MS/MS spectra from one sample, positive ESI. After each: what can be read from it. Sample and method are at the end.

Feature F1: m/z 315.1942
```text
67.055=17.30 <C5H7+>;
69.070=44.26 <C5H9+>;
79.055=19.40 <C6H7+>;
81.070=42.70 <C6H9+>;
83.086=15.39 <C6H11+>;
93.071=19.36 <C7H9+>;
95.086=45.31 <C7H11+>;
107.087=22.69 <C8H11+>;
109.101=35.79 <C8H13+>;
119.087=19.93;
121.066=20.83;
121.103=27.03;
123.118=17.21;
133.103=17.42;
135.082=21.91;
135.118=17.55;
137.096=42.63 <C9H13O+>;
147.117=27.25 <C11H15+>;
149.060=100.00 <C9H9O2+>;
159.081=43.19 <C11H11O+>;
161.098=17.24;
173.098=16.50;
176.971=17.68;
184.076=17.13;
185.099=15.95;
197.135=15.87;
199.114=18.27;
201.129=14.20;
213.131=18.16;
223.115=16.24;
240.103=18.85;
241.122=28.00 <C16H17O2+ loss of C4H10O>;
279.178=21.13;
297.184=56.15 <C20H25O2+ loss of H2O>;
298.192=15.99 <C20H26O2+•>;
315.198=16.92 <C20H27O3+ (precursor)>
```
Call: [M+H]+ of C20H26O3; probably 4-Oxoretinoic acid, CC(C=CC1=C(C)C(=O)CCC1(C)C)=CC=CC(C)=CC(=O)O or a near isomer. (p = 0.83). Observed at 297 s.
Possible structures for C20H26O3 [M+H]+ (probability): 0.48 4-Oxoretinoic acid, CC(C=CC1=C(C)C(=O)CCC1(C)C)=CC=CC(C)=CC(=O)O; 0.09 19-Oxo-all-trans-retinoic acid, CC(C=CC=C(C=O)C=CC1=C(C)CCCC1(C)C)=CC(=O)O; 0.03 C=CC1=C(C)C(=O)C=C2C1(O)CCC1C(C)(C)C(=O)CCC21C; 0.40 other

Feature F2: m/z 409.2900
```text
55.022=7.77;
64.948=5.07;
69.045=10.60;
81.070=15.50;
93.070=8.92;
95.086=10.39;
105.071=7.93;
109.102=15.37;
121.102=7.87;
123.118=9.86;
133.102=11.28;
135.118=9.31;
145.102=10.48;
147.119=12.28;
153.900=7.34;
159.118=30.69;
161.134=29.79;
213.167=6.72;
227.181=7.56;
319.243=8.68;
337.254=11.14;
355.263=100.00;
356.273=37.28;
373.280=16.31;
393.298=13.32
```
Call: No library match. Formula: undetermined. By mass alone: 133.102 C10H13+, 123.118 C9H15+, 121.102 C9H13+, 109.102 C8H13+, 105.071 C8H9+, 95.086 C7H11+, 93.070 C7H9+, 81.070 C6H9+, 69.045 C3H5N2+. Observed at 249 s.

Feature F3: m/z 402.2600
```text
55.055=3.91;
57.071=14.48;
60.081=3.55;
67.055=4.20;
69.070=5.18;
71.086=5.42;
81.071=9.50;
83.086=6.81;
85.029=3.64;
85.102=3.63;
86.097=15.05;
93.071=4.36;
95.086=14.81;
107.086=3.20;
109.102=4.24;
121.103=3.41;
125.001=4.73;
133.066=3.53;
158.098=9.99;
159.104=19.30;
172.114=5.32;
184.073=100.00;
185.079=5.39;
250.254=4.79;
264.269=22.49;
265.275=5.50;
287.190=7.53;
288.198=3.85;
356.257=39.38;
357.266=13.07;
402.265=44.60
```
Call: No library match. Formula: undetermined. By mass alone: 95.086 C7H11+, 86.097 C5H12N+, 83.086 C6H11+, 81.071 C6H9+, 71.086 C5H11+, 69.070 C5H9+, 57.071 C4H9+. Observed at 315 s.

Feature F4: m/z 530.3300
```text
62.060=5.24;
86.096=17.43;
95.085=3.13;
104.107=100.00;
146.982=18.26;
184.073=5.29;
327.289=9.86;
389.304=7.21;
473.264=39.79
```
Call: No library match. Formula: undetermined. By mass alone: 104.107 C5H14NO+, 86.096 C5H12N+, 62.060 C2H8NO+. Often a marker: 104.107 (choline); isomers are possible. Observed at 311 s.

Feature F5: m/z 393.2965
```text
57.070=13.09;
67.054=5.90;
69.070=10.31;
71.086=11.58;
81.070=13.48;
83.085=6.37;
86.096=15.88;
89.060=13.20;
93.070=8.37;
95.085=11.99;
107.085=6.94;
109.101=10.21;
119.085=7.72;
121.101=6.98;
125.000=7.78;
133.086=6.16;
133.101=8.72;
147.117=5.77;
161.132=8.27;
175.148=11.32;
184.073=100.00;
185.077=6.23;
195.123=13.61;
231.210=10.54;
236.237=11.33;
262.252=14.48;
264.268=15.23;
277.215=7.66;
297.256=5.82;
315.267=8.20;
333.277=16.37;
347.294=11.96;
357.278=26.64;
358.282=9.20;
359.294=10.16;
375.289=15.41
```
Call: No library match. Formula: undetermined. Mass differences fit C2H4O2 to 333.277. By mass alone: 161.132 C12H17+, 147.117 C11H15+, 133.101 C10H13+, 121.101 C9H13+, 119.085 C9H11+, 109.101 C8H13+, 107.085 C8H11+, 95.085 C7H11+, 93.070 C7H9+, 89.060 C4H9O2+, 86.096 C5H12N+, 83.085 C6H11+, 81.070 C6H9+, 71.086 C5H11+, 69.070 C5H9+, 67.054 C5H7+, 57.070 C4H9+. Observed at 330 s.

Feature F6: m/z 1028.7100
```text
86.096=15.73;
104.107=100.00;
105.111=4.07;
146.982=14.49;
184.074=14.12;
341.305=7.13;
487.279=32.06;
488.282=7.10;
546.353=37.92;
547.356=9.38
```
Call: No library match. Formula: undetermined. By mass alone: 104.107 C5H14NO+, 86.096 C5H12N+. Often a marker: 104.107 (choline); isomers are possible. Observed at 323 s.

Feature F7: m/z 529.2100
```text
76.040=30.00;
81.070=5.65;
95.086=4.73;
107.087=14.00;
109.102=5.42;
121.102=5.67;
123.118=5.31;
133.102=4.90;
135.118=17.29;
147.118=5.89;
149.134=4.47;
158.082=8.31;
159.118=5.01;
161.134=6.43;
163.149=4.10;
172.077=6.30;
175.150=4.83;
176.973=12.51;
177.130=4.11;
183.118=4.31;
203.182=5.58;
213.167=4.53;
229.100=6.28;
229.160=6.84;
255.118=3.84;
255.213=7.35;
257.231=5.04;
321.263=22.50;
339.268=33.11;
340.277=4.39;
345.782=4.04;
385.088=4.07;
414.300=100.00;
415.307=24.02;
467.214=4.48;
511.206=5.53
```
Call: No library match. Formula: undetermined. By mass alone: 109.102 C8H13+, 107.087 C8H11+, 81.070 C6H9+, 76.040 C2H6NO2+. Observed at 235 s.

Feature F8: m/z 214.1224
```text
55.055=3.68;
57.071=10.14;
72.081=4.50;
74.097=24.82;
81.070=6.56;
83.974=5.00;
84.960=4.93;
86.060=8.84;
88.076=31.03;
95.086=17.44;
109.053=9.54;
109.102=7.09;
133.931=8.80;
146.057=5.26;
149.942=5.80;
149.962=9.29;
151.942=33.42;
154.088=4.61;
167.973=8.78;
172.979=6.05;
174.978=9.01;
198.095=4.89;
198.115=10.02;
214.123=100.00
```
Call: Tentative composition C14H16NO+. Observed at 271 s.

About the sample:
Organism or sample type: Homo sapiens
MS platform: Q Exactive
Preparation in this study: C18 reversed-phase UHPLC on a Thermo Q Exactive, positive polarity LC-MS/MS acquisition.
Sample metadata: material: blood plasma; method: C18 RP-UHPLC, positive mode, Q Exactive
Title: ONR HumanStudy
MassIVE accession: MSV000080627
